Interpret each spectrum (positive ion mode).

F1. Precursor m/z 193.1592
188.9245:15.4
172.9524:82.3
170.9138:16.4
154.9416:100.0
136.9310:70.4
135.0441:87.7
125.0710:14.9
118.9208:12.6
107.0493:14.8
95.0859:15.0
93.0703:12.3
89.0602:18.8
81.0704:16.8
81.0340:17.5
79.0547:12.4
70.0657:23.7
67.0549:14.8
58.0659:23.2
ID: Fragments with one fitting formula: 107.0493 C7H7O+, 95.0859 C7H11+, 93.0703 C7H9+, 81.0704 C6H9+, 81.0340 C5H5O+, 79.0547 C6H7+, 67.0549 C5H7+. It comes off at 60 s.

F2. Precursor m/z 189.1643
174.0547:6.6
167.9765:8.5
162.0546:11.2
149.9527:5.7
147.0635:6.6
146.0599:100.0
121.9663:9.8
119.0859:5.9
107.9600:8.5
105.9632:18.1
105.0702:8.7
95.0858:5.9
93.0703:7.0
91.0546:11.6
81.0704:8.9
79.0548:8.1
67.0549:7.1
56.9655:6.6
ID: Best ion formula, uncertain: C14H21+. The call may need more than this one scan. Some main peaks are unassigned, so the spectrum may be mixed. It comes off at 107 s.

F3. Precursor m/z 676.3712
463.2556:5.5 [C23H35N4O6+]
199.1076:4.6 [C9H15N2O3+]
181.0970:8.0 [C9H13N2O2+]
171.1128:5.1 [C8H15N2O2+]
129.1023:21.8 [C6H13N2O+]
127.0867:4.4 [C6H11N2O+]
120.0809:18.5 [C8H10N+]
110.0715:18.6 [C5H8N3+]
102.0553:5.2 [C4H8NO2+]
86.0969:38.1 [C5H12N+]
84.0813:34.5 [C5H10N+]
84.0449:13.9 [C4H6NO+]
74.0606:4.8 [C3H8NO+]
72.0814:35.7 [C4H10N+]
71.0690:4.8
70.0657:100.0 [C4H8N+]
56.0502:7.6 [C3H6N+]
55.0549:4.3 [C4H7+]
ID: C32H50N7O9+; most likely C32H49N7O9 as [M+H]+. No structure assigned. Confidence 0.85. It comes off at 141 s.

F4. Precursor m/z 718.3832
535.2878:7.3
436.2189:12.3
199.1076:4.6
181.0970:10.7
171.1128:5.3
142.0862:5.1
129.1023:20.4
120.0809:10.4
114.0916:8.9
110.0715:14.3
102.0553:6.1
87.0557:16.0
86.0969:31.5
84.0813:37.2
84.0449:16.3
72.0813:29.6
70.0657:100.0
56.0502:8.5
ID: Fragments with one fitting formula: 120.0809 C8H10N+, 114.0916 C6H12NO+, 110.0715 C5H8N3+, 102.0553 C4H8NO2+, 87.0557 C3H7N2O+, 86.0969 C5H12N+, 84.0813 C5H10N+, 84.0449 C4H6NO+, 72.0813 C4H10N+, 70.0657 C4H8N+, 56.0502 C3H6N+. It comes off at 147 s.

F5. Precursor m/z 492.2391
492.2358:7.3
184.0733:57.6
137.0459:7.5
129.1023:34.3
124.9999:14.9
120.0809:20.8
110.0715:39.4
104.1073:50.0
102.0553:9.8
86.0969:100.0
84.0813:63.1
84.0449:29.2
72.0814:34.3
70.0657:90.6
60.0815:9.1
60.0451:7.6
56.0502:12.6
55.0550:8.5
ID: Fragments with one fitting formula: 137.0459 C5H5N4O+, 120.0809 C8H10N+, 110.0715 C5H8N3+, 104.1073 C5H14NO+, 102.0553 C4H8NO2+, 86.0969 C5H12N+, 84.0813 C5H10N+, 84.0449 C4H6NO+, 72.0814 C4H10N+, 70.0657 C4H8N+, 60.0815 C3H10N+, 60.0451 C2H6NO+, 56.0502 C3H6N+, 55.0550 C4H7+. It comes off at 149 s.

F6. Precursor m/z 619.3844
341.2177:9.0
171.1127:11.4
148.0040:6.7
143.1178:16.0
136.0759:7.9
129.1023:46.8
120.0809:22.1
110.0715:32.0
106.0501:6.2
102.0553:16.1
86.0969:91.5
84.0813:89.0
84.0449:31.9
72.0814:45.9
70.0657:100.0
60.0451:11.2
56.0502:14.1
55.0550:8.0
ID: Fragments with one fitting formula: 136.0759 C8H10NO+, 120.0809 C8H10N+, 110.0715 C5H8N3+, 106.0501 C3H8NO3+, 102.0553 C4H8NO2+, 86.0969 C5H12N+, 84.0813 C5H10N+, 84.0449 C4H6NO+, 72.0814 C4H10N+, 70.0657 C4H8N+, 60.0451 C2H6NO+, 56.0502 C3H6N+, 55.0550 C4H7+. It comes off at 150 s.

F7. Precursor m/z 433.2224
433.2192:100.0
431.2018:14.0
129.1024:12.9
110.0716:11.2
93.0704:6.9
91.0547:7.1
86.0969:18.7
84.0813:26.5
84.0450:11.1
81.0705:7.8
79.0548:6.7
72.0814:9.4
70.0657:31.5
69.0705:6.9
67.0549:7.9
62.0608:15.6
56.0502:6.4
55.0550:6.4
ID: Fragments with one fitting formula: 129.1024 C6H13N2O+, 110.0716 C5H8N3+, 93.0704 C7H9+, 91.0547 C7H7+, 86.0969 C5H12N+, 84.0813 C5H10N+, 84.0450 C4H6NO+, 81.0705 C6H9+, 79.0548 C6H7+, 72.0814 C4H10N+, 70.0657 C4H8N+, 69.0705 C5H9+, 67.0549 C5H7+, 62.0608 C2H8NO+, 56.0502 C3H6N+, 55.0550 C4H7+. It comes off at 150 s.

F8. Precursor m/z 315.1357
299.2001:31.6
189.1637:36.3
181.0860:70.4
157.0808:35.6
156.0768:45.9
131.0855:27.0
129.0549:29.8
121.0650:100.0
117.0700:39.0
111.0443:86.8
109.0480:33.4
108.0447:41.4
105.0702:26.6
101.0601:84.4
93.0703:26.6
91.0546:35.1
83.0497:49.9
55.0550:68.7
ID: Fragments with one fitting formula: 131.0855 C10H11+, 129.0549 C6H9O3+, 121.0650 C8H9O+, 117.0700 C9H9+, 111.0443 C6H7O2+, 108.0447 C6H6NO+, 105.0702 C8H9+, 101.0601 C5H9O2+, 93.0703 C7H9+, 91.0546 C7H7+, 83.0497 C5H7O+, 55.0550 C4H7+. It comes off at 151 s.

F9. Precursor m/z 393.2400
184.0733:10.4
183.0416:100.0 [C5H12O5P+]
167.0336:5.0
155.0103:80.1 [C3H8O5P+]
149.0232:45.2 [C8H5O3+]
116.0530:5.7
109.1015:5.3 [C8H13+]
98.9845:98.6 [H4O4P+]
97.1014:6.2 [C7H13+]
95.0859:12.4 [C7H11+]
83.0860:8.8 [C6H11+]
81.0703:12.3 [C6H9+]
71.0861:14.6 [C5H11+]
69.0705:11.6 [C5H9+]
67.0548:10.1 [C5H7+]
57.0706:23.4 [C4H9+]
57.0342:8.0 [C3H5O+]
55.0549:10.5 [C4H7+]
ID: Best ion formula, uncertain: C19H38O6P+. Confidence 0.53. It comes off at 190 s.
Structure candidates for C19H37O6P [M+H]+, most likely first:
- CPA(16:0/0:0), CCCCCCCCCCCCCCCC(=O)OCC1COP(=O)(O)O1 0.10
- none of these 0.90

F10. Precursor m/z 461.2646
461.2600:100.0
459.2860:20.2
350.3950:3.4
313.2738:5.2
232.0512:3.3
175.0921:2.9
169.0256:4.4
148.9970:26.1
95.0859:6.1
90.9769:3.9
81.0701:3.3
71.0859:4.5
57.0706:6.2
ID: Fragments with one fitting formula: 95.0859 C7H11+, 81.0701 C6H9+, 71.0859 C5H11+, 57.0706 C4H9+. It comes off at 296 s.

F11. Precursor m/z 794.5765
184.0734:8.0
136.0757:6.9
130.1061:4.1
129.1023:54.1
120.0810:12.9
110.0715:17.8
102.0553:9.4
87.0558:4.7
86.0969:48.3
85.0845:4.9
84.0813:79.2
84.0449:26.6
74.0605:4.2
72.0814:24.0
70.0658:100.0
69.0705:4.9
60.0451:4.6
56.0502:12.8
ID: Fragments with one fitting formula: 120.0810 C8H10N+, 110.0715 C5H8N3+, 102.0553 C4H8NO2+, 86.0969 C5H12N+, 84.0813 C5H10N+, 84.0449 C4H6NO+, 72.0814 C4H10N+, 70.0658 C4H8N+, 56.0502 C3H6N+. It comes off at 359 s.

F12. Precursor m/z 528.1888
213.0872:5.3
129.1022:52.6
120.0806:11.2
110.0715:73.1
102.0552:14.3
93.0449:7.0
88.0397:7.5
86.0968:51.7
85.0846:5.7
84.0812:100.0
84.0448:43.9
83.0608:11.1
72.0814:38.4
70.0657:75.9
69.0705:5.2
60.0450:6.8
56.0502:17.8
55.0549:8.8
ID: Fragments with one fitting formula: 120.0806 C8H10N+, 110.0715 C5H8N3+, 102.0552 C4H8NO2+, 93.0449 C5H5N2+, 88.0397 C3H6NO2+, 86.0968 C5H12N+, 84.0812 C5H10N+, 84.0448 C4H6NO+, 83.0608 C4H7N2+, 72.0814 C4H10N+, 70.0657 C4H8N+, 69.0705 C5H9+, 60.0450 C2H6NO+, 56.0502 C3H6N+, 55.0549 C4H7+. It comes off at 376 s.

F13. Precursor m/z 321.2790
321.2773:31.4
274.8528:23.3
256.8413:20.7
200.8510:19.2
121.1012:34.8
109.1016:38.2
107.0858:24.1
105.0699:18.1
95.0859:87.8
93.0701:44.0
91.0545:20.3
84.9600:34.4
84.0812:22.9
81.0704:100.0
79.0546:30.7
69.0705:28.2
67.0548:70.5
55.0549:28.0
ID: Fragments with one fitting formula: 121.1012 C9H13+, 109.1016 C8H13+, 107.0858 C8H11+, 105.0699 C8H9+, 95.0859 C7H11+, 93.0701 C7H9+, 91.0545 C7H7+, 84.0812 C5H10N+, 81.0704 C6H9+, 79.0546 C6H7+, 69.0705 C5H9+, 67.0548 C5H7+, 55.0549 C4H7+. It comes off at 381 s.

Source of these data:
Organism: Mus musculus
MS platform: Q Exactive Plus
Time: 10 days of treatment
Intestine segment position: C
Material: large intestine tissue
Health: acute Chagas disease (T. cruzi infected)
Treatment: carnitine
Dataset: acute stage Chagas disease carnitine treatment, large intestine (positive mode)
